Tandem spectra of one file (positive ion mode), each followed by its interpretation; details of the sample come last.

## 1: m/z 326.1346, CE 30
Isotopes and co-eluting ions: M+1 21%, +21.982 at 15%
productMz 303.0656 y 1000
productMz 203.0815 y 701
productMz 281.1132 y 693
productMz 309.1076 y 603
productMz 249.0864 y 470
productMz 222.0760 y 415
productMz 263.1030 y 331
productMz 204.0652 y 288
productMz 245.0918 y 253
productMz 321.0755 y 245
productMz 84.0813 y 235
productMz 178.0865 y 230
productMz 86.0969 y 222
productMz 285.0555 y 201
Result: The ion is C14H20N3O6+. Eluted at 6.7 min.
Peak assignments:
- 309.1076: C14H17N2O6+ loss of NH3
- 281.1132: C13H17N2O5+ loss of CH3NO
- 263.1030: C13H15N2O4+ loss of CH5NO2
- 249.0864: C12H13N2O4+ loss of C2H7NO2
- 245.0918: C13H13N2O3+ loss of CH7NO3
- 222.0760: C11H12NO4+
- 204.0652: C11H10NO3+
- 203.0815: C11H11N2O2+
- 178.0865: C10H12NO2+
- 86.0969: C5H12N+
- 84.0813: C5H10N+

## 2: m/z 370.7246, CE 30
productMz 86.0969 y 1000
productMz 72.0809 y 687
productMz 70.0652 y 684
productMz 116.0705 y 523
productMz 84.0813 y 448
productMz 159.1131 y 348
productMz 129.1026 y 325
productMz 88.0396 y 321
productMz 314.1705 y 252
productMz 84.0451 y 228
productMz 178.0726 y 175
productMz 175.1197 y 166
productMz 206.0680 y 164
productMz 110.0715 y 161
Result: Fragments with one fitting formula: 159.1131 C7H15N2O2+, 129.1026 C6H13N2O+, 116.0705 C5H10NO2+, 110.0715 C5H8N3+, 88.0396 C3H6NO2+, 86.0969 C5H12N+, 84.0813 C5H10N+, 72.0809 C4H10N+, 70.0652 C4H8N+. Commonly read as 110.0715 (histidine immonium), 86.0969 (leucine or isoleucine immonium), 84.0813 (lysine or pipecolate immonium), though other structures fit. Eluted at 6.3 min.

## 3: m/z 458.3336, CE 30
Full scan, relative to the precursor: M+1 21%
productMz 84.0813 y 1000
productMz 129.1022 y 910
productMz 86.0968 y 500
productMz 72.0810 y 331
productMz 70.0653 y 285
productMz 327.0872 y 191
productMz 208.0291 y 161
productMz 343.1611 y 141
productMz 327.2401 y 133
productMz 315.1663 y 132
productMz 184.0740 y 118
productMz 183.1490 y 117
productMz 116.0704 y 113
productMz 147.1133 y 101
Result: Fragments with one fitting formula: 147.1133 C6H15N2O2+, 129.1022 C6H13N2O+, 116.0704 C5H10NO2+, 86.0968 C5H12N+, 84.0813 C5H10N+, 72.0810 C4H10N+, 70.0653 C4H8N+. Commonly read as 84.0813 (lysine or pipecolate immonium), 70.0653 (proline immonium), though other structures fit. Ranked ion formulas (unconfirmed): C22H44N5O5+, score 0.50. Eluted at 6.6 min.

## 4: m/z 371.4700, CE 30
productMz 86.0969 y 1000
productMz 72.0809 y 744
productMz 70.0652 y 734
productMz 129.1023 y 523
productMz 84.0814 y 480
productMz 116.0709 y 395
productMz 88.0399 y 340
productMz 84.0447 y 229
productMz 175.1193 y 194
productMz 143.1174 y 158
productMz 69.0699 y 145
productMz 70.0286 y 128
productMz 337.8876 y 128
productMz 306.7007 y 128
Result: Fragments with one fitting formula: 129.1023 C6H13N2O+, 116.0709 C5H10NO2+, 88.0399 C3H6NO2+, 86.0969 C5H12N+, 84.0814 C5H10N+, 84.0447 C4H6NO+, 72.0809 C4H10N+, 70.0652 C4H8N+, 70.0286 C3H4NO+, 69.0699 C5H9+. Commonly read as 86.0969 (leucine or isoleucine immonium), 84.0814 (lysine or pipecolate immonium), 84.0447 (glutamate or glutamine fragment), though other structures fit. The spectrum may be mixed. Eluted at 6.4 min.

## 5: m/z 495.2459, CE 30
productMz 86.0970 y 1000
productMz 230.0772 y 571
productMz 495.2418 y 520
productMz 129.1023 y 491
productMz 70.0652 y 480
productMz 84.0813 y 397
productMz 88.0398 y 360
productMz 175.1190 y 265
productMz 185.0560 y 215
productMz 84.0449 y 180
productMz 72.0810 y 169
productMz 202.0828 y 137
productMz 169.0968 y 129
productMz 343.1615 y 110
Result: Fragments with one fitting formula: 129.1023 C6H13N2O+, 88.0398 C3H6NO2+, 86.0970 C5H12N+, 84.0813 C5H10N+, 84.0449 C4H6NO+, 72.0810 C4H10N+, 70.0652 C4H8N+. Commonly read as 86.0970 (leucine or isoleucine immonium), 84.0813 (lysine or pipecolate immonium), 84.0449 (glutamate or glutamine fragment), though other structures fit. The spectrum may be mixed. Eluted at 6.4 min.

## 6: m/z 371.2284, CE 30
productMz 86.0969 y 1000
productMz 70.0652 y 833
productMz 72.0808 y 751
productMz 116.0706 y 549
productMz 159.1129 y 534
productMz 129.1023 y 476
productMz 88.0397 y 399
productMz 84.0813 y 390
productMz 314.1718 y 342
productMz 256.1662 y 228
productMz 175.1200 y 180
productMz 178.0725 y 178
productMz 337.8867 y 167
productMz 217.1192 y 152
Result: Fragments with one fitting formula: 159.1129 C7H15N2O2+, 129.1023 C6H13N2O+, 116.0706 C5H10NO2+, 88.0397 C3H6NO2+, 86.0969 C5H12N+, 84.0813 C5H10N+, 72.0808 C4H10N+, 70.0652 C4H8N+. Commonly read as 86.0969 (leucine or isoleucine immonium), 84.0813 (lysine or pipecolate immonium), 70.0652 (proline immonium), though other structures fit. The spectrum may be mixed. Eluted at 6.3 min.

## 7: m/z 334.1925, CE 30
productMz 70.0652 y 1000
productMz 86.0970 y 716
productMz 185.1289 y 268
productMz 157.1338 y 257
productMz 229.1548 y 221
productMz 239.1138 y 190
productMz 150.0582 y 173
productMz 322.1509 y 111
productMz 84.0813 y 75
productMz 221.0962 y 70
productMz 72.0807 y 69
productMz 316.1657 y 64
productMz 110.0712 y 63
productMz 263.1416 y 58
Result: Fragments with one fitting formula: 157.1338 C8H17N2O+, 110.0712 C5H8N3+, 86.0970 C5H12N+, 84.0813 C5H10N+, 72.0807 C4H10N+, 70.0652 C4H8N+. Commonly read as 86.0970 (leucine or isoleucine immonium), 70.0652 (proline immonium), though other structures fit. Ranked ion formulas (unconfirmed): C19H29NO2P+, score 0.21. Eluted at 6.7 min.

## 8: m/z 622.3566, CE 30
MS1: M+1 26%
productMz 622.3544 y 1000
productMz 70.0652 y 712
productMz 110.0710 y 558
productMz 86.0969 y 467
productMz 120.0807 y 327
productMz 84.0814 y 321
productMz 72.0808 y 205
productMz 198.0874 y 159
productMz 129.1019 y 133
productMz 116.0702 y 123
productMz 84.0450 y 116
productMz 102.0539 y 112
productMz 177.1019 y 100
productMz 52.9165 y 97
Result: The ion is C29H48N7O8+. Likely class: Polypeptides. A better scan would help confirm this. Eluted at 6.7 min.
Peak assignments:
- 622.3544: C29H48N7O8+ (precursor)
- 198.0874: C8H12N3O3+
- 177.1019: C10H13N2O+
- 129.1019: C6H13N2O+
- 120.0807: C8H10N+
- 116.0702: C5H10NO2+
- 110.0710: C5H8N3+
- 86.0969: C5H12N+
- 84.0814: C5H10N+
- 84.0450: C4H6NO+
- 72.0808: C4H10N+
- 70.0652: C4H8N+

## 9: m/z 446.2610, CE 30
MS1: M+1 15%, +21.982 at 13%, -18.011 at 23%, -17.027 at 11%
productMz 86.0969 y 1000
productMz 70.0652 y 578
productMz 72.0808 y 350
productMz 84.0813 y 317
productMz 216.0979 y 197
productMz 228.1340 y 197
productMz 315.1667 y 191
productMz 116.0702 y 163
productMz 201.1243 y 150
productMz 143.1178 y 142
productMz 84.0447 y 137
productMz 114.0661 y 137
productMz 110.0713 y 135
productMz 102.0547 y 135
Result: Ion C19H36N5O7+, likely [M+H]+ of C19H35N5O7; structure open. A better scan would help confirm this. Eluted at 6.5 min.
Peak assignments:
- 315.1667: C13H23N4O5+
- 228.1340: C10H18N3O3+
- 216.0979: C8H14N3O4+
- 201.1243: C9H17N2O3+
- 143.1178: C7H15N2O+
- 116.0702: C5H10NO2+
- 114.0661: C4H8N3O+
- 110.0713: C5H8N3+
- 102.0547: C4H8NO2+
- 86.0969: C5H12N+
- 84.0813: C5H10N+
- 84.0447: C4H6NO+
- 72.0808: C4H10N+
- 70.0652: C4H8N+

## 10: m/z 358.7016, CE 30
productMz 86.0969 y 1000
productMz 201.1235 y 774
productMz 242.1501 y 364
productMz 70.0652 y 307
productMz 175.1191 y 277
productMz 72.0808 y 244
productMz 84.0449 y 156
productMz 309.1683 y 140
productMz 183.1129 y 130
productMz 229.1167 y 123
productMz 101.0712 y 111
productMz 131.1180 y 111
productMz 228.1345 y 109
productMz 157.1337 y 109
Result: Fragments with one fitting formula: 157.1337 C8H17N2O+, 131.1180 C6H15N2O+, 101.0712 C4H9N2O+, 86.0969 C5H12N+, 84.0449 C4H6NO+, 72.0808 C4H10N+, 70.0652 C4H8N+. Commonly read as 86.0969 (leucine or isoleucine immonium), 84.0449 (glutamate or glutamine fragment), 70.0652 (proline immonium), though other structures fit. The spectrum may be mixed. Eluted at 6.5 min.

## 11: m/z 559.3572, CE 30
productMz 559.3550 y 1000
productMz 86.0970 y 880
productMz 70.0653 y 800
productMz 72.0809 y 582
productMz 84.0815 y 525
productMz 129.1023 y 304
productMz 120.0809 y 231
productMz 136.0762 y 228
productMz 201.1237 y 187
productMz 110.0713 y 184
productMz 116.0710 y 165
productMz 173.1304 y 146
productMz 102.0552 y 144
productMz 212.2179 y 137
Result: Ion C24H47N8O7+, likely [M+H]+ of C24H46N8O7; structure open. A better scan would help confirm this. Eluted at 6.5 min.
Peak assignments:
- 559.3550: C24H47N8O7+ (precursor)
- 201.1237: C9H17N2O3+
- 136.0762: C8H10NO+
- 129.1023: C6H13N2O+
- 120.0809: C8H10N+
- 116.0710: C5H10NO2+
- 110.0713: C5H8N3+
- 102.0552: C4H8NO2+
- 86.0970: C5H12N+
- 84.0815: C5H10N+
- 72.0809: C4H10N+
- 70.0653: C4H8N+

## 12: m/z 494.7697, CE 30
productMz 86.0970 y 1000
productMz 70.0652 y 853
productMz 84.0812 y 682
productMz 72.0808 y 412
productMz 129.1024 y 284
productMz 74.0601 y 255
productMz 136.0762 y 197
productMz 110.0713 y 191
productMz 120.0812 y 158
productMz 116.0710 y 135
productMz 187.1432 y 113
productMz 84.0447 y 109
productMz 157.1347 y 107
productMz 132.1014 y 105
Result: Fragments with one fitting formula: 136.0762 C8H10NO+, 129.1024 C6H13N2O+, 120.0812 C8H10N+, 116.0710 C5H10NO2+, 110.0713 C5H8N3+, 86.0970 C5H12N+, 84.0812 C5H10N+, 84.0447 C4H6NO+, 74.0601 C3H8NO+, 72.0808 C4H10N+, 70.0652 C4H8N+. Commonly read as 136.0762 (tyrosine immonium), 120.0812 (phenylalanine immonium), 110.0713 (histidine immonium), though other structures fit. The spectrum may be mixed. Eluted at 6.5 min.

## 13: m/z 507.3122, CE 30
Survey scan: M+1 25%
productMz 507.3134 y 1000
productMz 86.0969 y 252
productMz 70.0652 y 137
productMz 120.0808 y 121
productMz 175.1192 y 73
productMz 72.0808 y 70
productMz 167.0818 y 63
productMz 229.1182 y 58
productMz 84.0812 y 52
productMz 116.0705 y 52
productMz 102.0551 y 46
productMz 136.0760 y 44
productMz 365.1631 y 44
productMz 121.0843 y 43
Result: Fragments with one fitting formula: 167.0818 C8H11N2O2+, 136.0760 C8H10NO+, 120.0808 C8H10N+, 116.0705 C5H10NO2+, 102.0551 C4H8NO2+, 86.0969 C5H12N+, 84.0812 C5H10N+, 72.0808 C4H10N+, 70.0652 C4H8N+. Commonly read as 136.0760 (tyrosine immonium), 120.0808 (phenylalanine immonium), 86.0969 (leucine or isoleucine immonium), though other structures fit. Eluted at 6.5 min.

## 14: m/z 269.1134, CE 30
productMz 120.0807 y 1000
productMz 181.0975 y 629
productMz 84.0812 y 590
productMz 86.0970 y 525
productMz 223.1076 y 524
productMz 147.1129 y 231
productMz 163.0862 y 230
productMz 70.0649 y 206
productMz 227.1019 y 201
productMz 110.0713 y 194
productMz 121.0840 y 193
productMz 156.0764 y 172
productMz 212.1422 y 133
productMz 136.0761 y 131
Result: Ion C12H17N2O5+, likely [M+H]+ of C12H16N2O5; structure open. Likely class: Carboxylic acids and derivatives. The spectrum may be mixed. Eluted at 6.6 min.
Structure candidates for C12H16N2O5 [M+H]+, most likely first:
- 0.16 2-acetamido-6-(2,5-dioxopyrrol-1-yl)hexanoic acid, CC(=O)NC(CCCCN1C(=O)C=CC1=O)C(=O)O
- 0.84 something else
Peak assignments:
- 227.1019: C10H15N2O4+ loss of C2H2O
- 223.1076: C11H15N2O3+ loss of CH2O2
- 181.0975: C9H13N2O2+ loss of C3H4O3
- 163.0862: C9H11N2O+
- 136.0761: C8H10NO+
- 120.0807: C8H10N+
- 86.0970: C5H12N+
- 84.0812: C5H10N+
- 70.0649: C4H8N+

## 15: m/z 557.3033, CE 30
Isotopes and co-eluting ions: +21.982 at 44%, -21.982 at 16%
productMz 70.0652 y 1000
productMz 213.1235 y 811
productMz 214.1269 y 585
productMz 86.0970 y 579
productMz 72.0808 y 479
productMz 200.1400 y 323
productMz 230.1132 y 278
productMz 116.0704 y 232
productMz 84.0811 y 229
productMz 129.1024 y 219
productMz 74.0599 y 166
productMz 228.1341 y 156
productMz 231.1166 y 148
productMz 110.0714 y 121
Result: Ion C25H42N5O9+, likely [M+H]+ of C25H41N5O9; structure open. What was isolated is the M+1 isotope of that ion. Eluted at 6.3 min.

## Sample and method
MS platform: Thermo Q Exactive Orbitrap
Study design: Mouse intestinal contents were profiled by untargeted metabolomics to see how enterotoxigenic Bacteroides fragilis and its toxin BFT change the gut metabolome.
Run type: pooled QC
Sample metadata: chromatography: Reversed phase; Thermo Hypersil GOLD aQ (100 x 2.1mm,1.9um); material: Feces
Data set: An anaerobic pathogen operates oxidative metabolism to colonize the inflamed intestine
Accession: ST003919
